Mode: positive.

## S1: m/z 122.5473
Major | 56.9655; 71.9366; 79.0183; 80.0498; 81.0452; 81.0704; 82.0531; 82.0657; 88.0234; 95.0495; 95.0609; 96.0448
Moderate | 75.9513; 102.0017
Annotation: Unknown. tR 521 s.

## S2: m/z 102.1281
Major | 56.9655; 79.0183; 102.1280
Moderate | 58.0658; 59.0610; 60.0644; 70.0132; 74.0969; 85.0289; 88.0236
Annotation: Composition C6H16N+; not identified further. This scan alone may not settle the call. Much of the strong signal is not assigned to this ion. tR 522 s.

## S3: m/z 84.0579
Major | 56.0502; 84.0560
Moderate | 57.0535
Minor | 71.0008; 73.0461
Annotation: Ion C3H6N3+, likely [M+H]+ of C3H5N3; structure open. tR 522 s.

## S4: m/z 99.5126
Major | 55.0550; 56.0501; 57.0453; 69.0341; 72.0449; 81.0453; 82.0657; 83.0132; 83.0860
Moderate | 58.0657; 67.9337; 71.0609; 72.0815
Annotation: Not annotated. tR 523 s.

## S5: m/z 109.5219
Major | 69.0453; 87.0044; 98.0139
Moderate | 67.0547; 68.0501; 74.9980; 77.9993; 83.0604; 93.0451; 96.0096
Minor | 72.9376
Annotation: No annotation. tR 525 s.

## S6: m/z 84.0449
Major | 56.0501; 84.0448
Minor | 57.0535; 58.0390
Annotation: Composition C4H6NO+; not identified further. This scan alone may not settle the call. Confidence 0.98. tR 525 s.
Peaks:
- m/z 84.0448 C4H6NO+ precursor
- m/z 56.0501 C3H6N+ loss of CO

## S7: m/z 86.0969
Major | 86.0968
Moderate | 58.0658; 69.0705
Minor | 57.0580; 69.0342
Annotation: Ion C5H12N+, likely [M+H]+ of C5H11N; structure open. Confidence 0.89. tR 526 s.
Chance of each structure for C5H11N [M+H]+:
- Piperidine, C1CCNCC1: 0.40
- 3-methylbutan-1-imine, CC(C)CC=N: 0.10
- 2-methylbutan-1-imine, CCC(C)C=N: 0.04
- none of these: 0.46
Peaks:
- m/z 86.0968 C5H12N+ precursor
- m/z 69.0705 C5H9+ loss of NH3
- m/z 58.0658 C3H8N+ loss of C2H4

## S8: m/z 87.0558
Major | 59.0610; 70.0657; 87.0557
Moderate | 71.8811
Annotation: Composition C3H7N2O+; not identified further. This scan alone may not settle the call. tR 528 s.

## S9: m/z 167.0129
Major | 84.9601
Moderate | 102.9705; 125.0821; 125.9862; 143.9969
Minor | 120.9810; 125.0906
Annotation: Reads as inorganic or metal-containing ion. Confidence 0.80. tR 529 s.

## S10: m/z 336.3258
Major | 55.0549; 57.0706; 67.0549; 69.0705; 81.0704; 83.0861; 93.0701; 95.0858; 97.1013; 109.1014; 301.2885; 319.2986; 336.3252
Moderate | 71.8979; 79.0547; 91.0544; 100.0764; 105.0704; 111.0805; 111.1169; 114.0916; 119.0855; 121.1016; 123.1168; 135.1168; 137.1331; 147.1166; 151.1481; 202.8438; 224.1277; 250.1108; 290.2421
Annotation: Tentatively the lipid FA 22:2 amide (C22H41NO, [M+H]+). Confidence 0.52. tR 530 s.
Peaks:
- m/z 336.3252 C22H42NO+ precursor
- m/z 319.2986 C22H39O+ loss of NH3
- m/z 301.2885 C22H37+ loss of H2O + NH3
- m/z 151.1481 C11H19+
- m/z 147.1166 C11H15+
- m/z 137.1331 C10H17+
- m/z 135.1168 C10H15+
- m/z 123.1168 C9H15+
- m/z 121.1016 C9H13+
- m/z 119.0855 C9H11+
- m/z 114.0916 C6H12NO+
- m/z 111.1169 C8H15+
- m/z 111.0805 C7H11O+
- m/z 109.1014 C8H13+
- m/z 105.0704 C8H9+
- m/z 100.0764 C5H10NO+
- m/z 97.1013 C7H13+
- m/z 95.0858 C7H11+
- m/z 93.0701 C7H9+
- m/z 91.0544 C7H7+
- m/z 83.0861 C6H11+
- m/z 81.0704 C6H9+
- m/z 79.0547 C6H7+
- m/z 69.0705 C5H9+
- m/z 67.0549 C5H7+
- m/z 57.0706 C4H9+
- m/z 55.0549 C4H7+

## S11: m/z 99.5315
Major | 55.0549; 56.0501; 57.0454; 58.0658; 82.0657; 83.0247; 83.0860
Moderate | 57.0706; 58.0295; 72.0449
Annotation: No annotation. tR 530 s.

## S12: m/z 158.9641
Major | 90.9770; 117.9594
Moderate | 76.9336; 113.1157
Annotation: Reads as inorganic or metal-containing ion. Confidence 0.80. tR 531 s.

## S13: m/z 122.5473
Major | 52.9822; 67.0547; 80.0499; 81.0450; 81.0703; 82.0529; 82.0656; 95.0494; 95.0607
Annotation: No confident match or formula. tR 532 s.

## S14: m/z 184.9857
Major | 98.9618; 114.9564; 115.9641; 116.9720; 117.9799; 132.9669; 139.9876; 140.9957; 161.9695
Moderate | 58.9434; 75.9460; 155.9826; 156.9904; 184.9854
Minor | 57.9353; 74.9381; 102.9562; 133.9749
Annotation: Reads as inorganic or metal-containing ion. Confidence 0.80. tR 533 s.

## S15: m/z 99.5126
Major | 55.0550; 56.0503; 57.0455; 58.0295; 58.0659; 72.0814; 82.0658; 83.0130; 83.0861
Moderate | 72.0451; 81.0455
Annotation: Unknown. tR 534 s.

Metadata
Acquired on: Q Exactive Plus
Preparation in this study: Soil lyophilized, pulverized, extracted with methanol/dichloromethane/ethyl acetate/acetonitrile (1:1:1:1) with sulfachloropyridazine; Vanquish C18 Kinetex column, water/acetonitrile formic acid gradient; Q Exactive Plus, positive ESI.
Sample: method: C18 reverse phase, positive mode, Q Exactive Plus; material: backyard soil; setting: city: Ladera Ranch; state: CA; extract: methanol/dichloromethane/ethyl acetate/acetonitrile 1:1:1:1
Data set: Universtiy of Oklahoma USA soils 2019
Keywords: soil, citizen science
Accession: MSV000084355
